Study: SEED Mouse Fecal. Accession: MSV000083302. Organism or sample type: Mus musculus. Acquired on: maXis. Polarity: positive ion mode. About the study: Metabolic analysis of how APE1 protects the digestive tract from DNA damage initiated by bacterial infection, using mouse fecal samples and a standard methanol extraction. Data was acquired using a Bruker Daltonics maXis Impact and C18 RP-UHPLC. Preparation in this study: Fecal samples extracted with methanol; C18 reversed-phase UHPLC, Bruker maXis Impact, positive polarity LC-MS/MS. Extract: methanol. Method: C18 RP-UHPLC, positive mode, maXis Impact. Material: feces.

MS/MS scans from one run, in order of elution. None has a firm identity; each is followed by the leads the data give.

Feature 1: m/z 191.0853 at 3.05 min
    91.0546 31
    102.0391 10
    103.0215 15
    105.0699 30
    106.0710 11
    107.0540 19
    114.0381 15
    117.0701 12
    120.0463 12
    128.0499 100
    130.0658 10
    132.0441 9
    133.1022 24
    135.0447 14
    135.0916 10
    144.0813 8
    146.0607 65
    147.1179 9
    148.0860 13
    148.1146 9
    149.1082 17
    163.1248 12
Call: Fragments with one fitting formula: 117.0701 C9H9+, 91.0546 C7H7+. Commonly read as 91.0546 (benzyl or tropylium), though other structures fit. Formula: undetermined. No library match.

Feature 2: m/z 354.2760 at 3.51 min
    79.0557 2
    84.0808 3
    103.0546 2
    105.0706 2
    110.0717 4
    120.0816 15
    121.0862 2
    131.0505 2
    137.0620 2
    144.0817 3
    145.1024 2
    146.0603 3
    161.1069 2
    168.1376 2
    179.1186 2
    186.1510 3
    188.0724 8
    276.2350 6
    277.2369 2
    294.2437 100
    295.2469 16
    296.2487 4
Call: Tentative formulas, best first: C19H36N3O3+ 0.71. If right, neutral C19H35N3O3, [M+H]+. Assuming C19H36N3O3+: main product ions: 294.2437 C18H32NO2+, 120.0816 C8H10N+, 110.0717 C5H8N3+. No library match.

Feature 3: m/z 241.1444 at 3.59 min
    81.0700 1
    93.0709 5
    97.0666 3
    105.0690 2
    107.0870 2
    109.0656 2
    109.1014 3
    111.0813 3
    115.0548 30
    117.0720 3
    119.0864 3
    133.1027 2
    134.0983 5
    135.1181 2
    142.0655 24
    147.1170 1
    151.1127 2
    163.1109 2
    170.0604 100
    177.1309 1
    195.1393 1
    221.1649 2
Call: Fragments with one fitting formula: 142.0655 C10H8N+, 93.0709 C7H9+. Formula: undetermined. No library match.
